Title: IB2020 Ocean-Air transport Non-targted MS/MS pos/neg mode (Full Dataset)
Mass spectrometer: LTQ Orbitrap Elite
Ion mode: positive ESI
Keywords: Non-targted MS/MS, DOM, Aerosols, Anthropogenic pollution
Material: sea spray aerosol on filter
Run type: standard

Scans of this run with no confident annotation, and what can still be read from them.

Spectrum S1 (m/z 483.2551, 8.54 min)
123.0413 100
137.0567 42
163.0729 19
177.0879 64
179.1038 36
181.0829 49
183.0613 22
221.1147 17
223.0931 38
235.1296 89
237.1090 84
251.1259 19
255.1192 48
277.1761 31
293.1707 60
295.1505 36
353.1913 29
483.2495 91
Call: Formula: undetermined. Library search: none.

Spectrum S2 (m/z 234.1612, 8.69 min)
81.0694 3 C6H9+ (loss of C6H16ClNO)
83.0851 8 C6H11+ (loss of C6H14ClNO)
95.0850 3 C7H11+ (loss of C5H14ClNO)
97.0642 3 C6H9O+ (loss of C6H16ClN)
97.1007 8 C7H13+ (loss of C5H12ClNO)
100.0752 4 C5H10NO+ (loss of C7H15Cl)
107.0850 4 C8H11+ (loss of C4H14ClNO)
109.1008 2 C8H13+ (loss of C4H12ClNO)
111.0799 3 C7H11O+ (loss of C5H14ClN)
114.0908 6 C6H12NO+ (loss of C6H13Cl)
121.1007 4 C9H13+ (loss of C3H12ClNO)
125.0956 4 C8H13O+ (loss of C4H12ClN)
128.1064 4 C7H14NO+ (loss of C5H11Cl)
142.1222 2 C8H16NO+ (loss of C4H9Cl)
163.1476 22
181.1581 13
198.1846 19 C12H24NO+ (loss of HCl)
234.1612 100 precursor
Call: Tentative composition C12H25ClNO+.

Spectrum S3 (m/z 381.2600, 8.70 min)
109.0997 2
123.0410 2 C5H8NaO2+
123.0797 1 C8H11O+
165.0472 1
171.0621 11 C6H12NaO4+
173.0764 2
207.1346 2 C11H20NaO2+ (loss of C9H18O3)
221.1493 2
249.1806 3 C14H26NaO2+ (loss of C6H12O3)
263.1975 8 C15H28NaO2+ (loss of C5H10O3)
279.1907 3
291.2254 1
293.1695 2
305.2064 2
307.2224 4 C17H32NaO3+ (loss of C3H6O2)
321.2379 2 C18H34NaO3+ (loss of C2H4O2)
363.2488 2 C20H36NaO4+ (loss of H2O)
381.2598 100 precursor
Call: Tentative composition C20H38NaO5+.

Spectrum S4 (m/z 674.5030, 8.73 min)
59.0467 16
59.0496 71 C3H7O+
77.9944 4
82.9212 4
99.0803 4 C6H11O+
101.0959 8 C6H13O+
115.0747 18 C6H11O2+
117.0904 100 C6H13O2+
117.9128 4
127.0026 4
175.1319 35 C9H19O3+
180.8052 4
233.1737 8 C12H25O4+
261.9141 4
333.1649 4
529.5985 4
548.6348 4
670.1194 4
Call: [M+NH4]+ of C33H68O12, probably PPG (11), CC(O)COC(C)COC(C)COC(C)COC(C)COC(C)COC(C)COC(C)COC(C)COC(C)COC(C)CO.
Ranked candidates for C33H68O12 [M+NH4]+: 87% PPG (11), CC(O)COC(C)COC(C)COC(C)COC(C)COC(C)COC(C)COC(C)COC(C)COC(C)COC(C)CO; 13% something else

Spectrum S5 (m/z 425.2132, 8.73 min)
121.0620 23 C6H10NaO+
123.0412 88 C5H8NaO2+
137.0570 80 C6H10NaO2+
139.0364 14 C5H8NaO3+
177.0885 17 C9H14NaO2+
179.1036 91 C9H16NaO2+
181.0838 32 C8H14NaO3+
193.0835 17 C9H14NaO3+
195.0988 14 C9H16NaO3+
207.0985 14 C10H16NaO3+
215.0886 35 C8H16NaO5+
221.1142 16 C11H18NaO3+
223.0932 80 C10H16NaO4+
225.0727 18 C9H14NaO5+
235.1306 22
237.1087 65 C11H18NaO4+ (loss of C9H16O4)
295.1510 100 C14H24NaO5+ (loss of C6H10O3)
353.1955 15 C19H29O6+ (loss of CH5NaO2)
Call: Ion C20H34NaO8+, likely [M+Na]+ of C20H34O8; structure open. This scan alone may not settle the call.

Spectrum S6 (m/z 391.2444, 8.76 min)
87.9258 1
97.1008 1 C7H13+
123.0410 1 C5H8NaO2+
123.0800 1 C8H11O+
149.0227 5 C8H5O3+
192.0790 1
235.1298 1 C12H20NaO3+ (loss of C9H16O2)
277.1396 1 C14H22NaO4+ (loss of C7H14O)
303.2284 16 C18H32NaO2+ (loss of C3H4O3)
329.2435 6 C20H34NaO2+ (loss of CH2O3)
331.1856 2
333.2023 3 C18H30NaO4+ (loss of C3H6O)
345.2012 1
345.2387 2 C20H34NaO3+ (loss of CH2O2)
347.2542 1 C20H36NaO3+ (loss of CO2)
373.2339 9 C21H34NaO4+ (loss of H2O)
373.2721 1
391.2444 100 precursor
Call: Ion C21H36NaO5+, likely [M+Na]+ of C21H36O5; structure open.

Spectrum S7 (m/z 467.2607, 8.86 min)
123.0413 49 C5H8NaO2+
123.0805 15 C8H11O+
137.0563 22 C6H10NaO2+
163.0723 33 C8H12NaO2+
169.1338 17
177.0882 100 C9H14NaO2+
181.0826 22 C8H14NaO3+
183.0620 24 C7H12NaO4+
221.1146 20 C11H18NaO3+
223.0937 18 C10H16NaO4+
235.1299 94 C12H20NaO3+
237.1102 26
237.1457 13 C12H22NaO3+
299.0892 66
333.2035 15
335.2191 16
347.2193 33
467.2612 32 precursor
Call: Tentative composition C23H40NaO8+.

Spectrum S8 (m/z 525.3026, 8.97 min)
123.0411 34 C5H8NaO2+
137.0562 10 C6H10NaO2+
177.0880 33 C9H14NaO2+
179.1038 9 C9H16NaO2+
181.0829 18 C8H14NaO3+
221.1141 16 C11H18NaO3+
223.1299 10 C11H20NaO3+
235.1295 100 C12H20NaO3+
237.1098 15 C11H18NaO4+
237.1456 11 C12H22NaO3+
279.1552 21 C14H24NaO4+
293.1703 41 C15H26NaO4+
295.1495 10 C14H24NaO5+
337.1967 11 C17H30NaO5+ (loss of C9H16O4)
353.1918 14 C17H30NaO6+ (loss of C9H16O3)
391.2430 11 C21H36NaO5+ (loss of C5H10O4)
405.2618 18 C24H37O5+ (loss of C2H9NaO4)
465.2796 10 C24H42NaO7+ (loss of C2H4O2)
Call: Tentative composition C26H46NaO9+.

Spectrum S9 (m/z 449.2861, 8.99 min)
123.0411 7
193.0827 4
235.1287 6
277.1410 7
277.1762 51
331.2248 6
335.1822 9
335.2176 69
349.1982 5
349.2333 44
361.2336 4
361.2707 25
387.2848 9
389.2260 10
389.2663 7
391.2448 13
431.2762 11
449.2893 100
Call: Precursor loses H2O to 431.2762. Tentative formulas, best first: C24H42NaO6+ (score 0.15, explains 85%). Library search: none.

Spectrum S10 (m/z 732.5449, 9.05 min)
59.0468 17
59.0498 57 C3H7O+
62.0120 4
63.9080 4
101.0958 8 C6H13O+
101.9121 4
115.0752 12 C6H11O2+
117.0904 100 C6H13O2+
153.9458 4
175.1325 21 C9H19O3+
185.0255 4
206.7948 4
218.0039 4
233.1740 9 C12H25O4+
280.0870 5
598.3563 4
Call: [M+NH4]+ of C36H74O13, probably PPG (12), CC(O)COC(C)COC(C)COC(C)COC(C)COC(C)COC(C)COC(C)COC(C)COC(C)COC(C)COC(C)CO. Class: Organooxygen compounds.
Ranked candidates for C36H74O13 [M+NH4]+: 87% PPG (12), CC(O)COC(C)COC(C)COC(C)COC(C)COC(C)COC(C)COC(C)COC(C)COC(C)COC(C)COC(C)CO; 13% something else

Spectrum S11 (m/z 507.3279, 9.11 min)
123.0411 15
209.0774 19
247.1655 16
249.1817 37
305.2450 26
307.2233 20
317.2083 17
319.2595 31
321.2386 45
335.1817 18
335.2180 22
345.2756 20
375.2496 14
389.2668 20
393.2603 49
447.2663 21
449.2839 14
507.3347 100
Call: Precursor loses C6H10O5 to 345.2756. Tentative formulas, best first: C27H48NaO7+ (score 0.41, explains 85%). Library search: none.

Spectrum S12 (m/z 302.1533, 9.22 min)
91.0537 94 C7H7+ benzyl/tropylium
105.0330 46 C7H5O+ benzoyl
122.0596 1
134.0596 12 C8H8NO+ (loss of C13H12)
181.1006 59 C14H13+ (loss of C7H7NO)
195.0795 1
210.0907 4
224.1061 3
302.1529 100 precursor
Call: [M+H]+ of C21H19NO, probably N,N-dibenzylbenzamide, O=C(c1ccccc1)N(Cc1ccccc1)Cc1ccccc1.
Ranked candidates for C21H19NO [M+H]+: 73% N,N-dibenzylbenzamide, O=C(c1ccccc1)N(Cc1ccccc1)Cc1ccccc1; 27% something else

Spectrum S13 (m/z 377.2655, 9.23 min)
109.1006 2 C8H13+
123.0409 2 C5H8NaO2+
149.0932 2 C8H14NaO+
165.0880 4 C8H14NaO2+
193.0827 6 C9H14NaO3+ (loss of C12H24O)
235.1296 4 C12H20NaO3+ (loss of C9H18O)
238.9874 2
249.1820 1 C14H26NaO2+ (loss of C7H12O2)
263.1609 9 C14H24NaO3+ (loss of C7H14O)
273.2177 7 C17H30NaO+ (loss of C4H8O3)
277.1760 3 C15H26NaO3+ (loss of C6H12O)
289.2130 6 C17H30NaO2+ (loss of C4H8O2)
317.2073 25 C18H30NaO3+ (loss of C3H8O)
319.1879 2
319.2225 15 C18H32NaO3+ (loss of C3H6O)
359.2545 2 C21H36NaO3+ (loss of H2O)
359.2964 2
377.2648 100 precursor
Call: Ion C21H38NaO4+, likely [M+Na]+ of C21H38O4; structure open.

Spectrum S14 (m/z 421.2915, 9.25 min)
123.0412 14 C5H8NaO2+
137.0570 3
163.1095 4 C9H16NaO+
165.0884 2
181.0831 2
193.0840 2
207.1347 2
249.1817 87 C14H26NaO2+ (loss of C9H16O3)
303.2260 4
307.2232 100 C17H32NaO3+ (loss of C6H10O2)
321.2389 54 C18H34NaO3+ (loss of C5H8O2)
347.2526 5
349.2317 2
361.2336 3
361.2697 8 C21H38NaO3+ (loss of C2H4O2)
363.2493 10 C20H36NaO4+ (loss of C3H6O)
403.2807 3
421.2940 45 precursor
Call: Ion C23H42NaO5+, likely [M+Na]+ of C23H42O5; structure open.

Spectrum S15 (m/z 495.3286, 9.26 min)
123.0409 28 C5H8NaO2+
137.0568 13 C6H10NaO2+
181.0834 8 C8H14NaO3+
197.0780 12 C8H14NaO4+
249.1816 98 C14H26NaO2+
251.1260 7 C14H19O4+
263.1985 11
265.1772 8 C14H26NaO3+
279.1914 7 C15H28NaO3+
305.2084 6 C17H30NaO3+ (loss of C9H18O4)
307.2233 96 C17H32NaO3+ (loss of C9H16O4)
321.2386 100 C18H34NaO3+ (loss of C8H14O4)
323.2169 8
363.2500 8 C20H36NaO4+ (loss of C6H12O3)
377.2672 7 C23H37O4+ (loss of C3H11NaO3)
421.2900 17 C23H42NaO5+ (loss of C3H6O2)
435.3025 8
495.3315 19 precursor
Call: Tentative composition C26H48NaO7+. This ion alone may not settle the call.
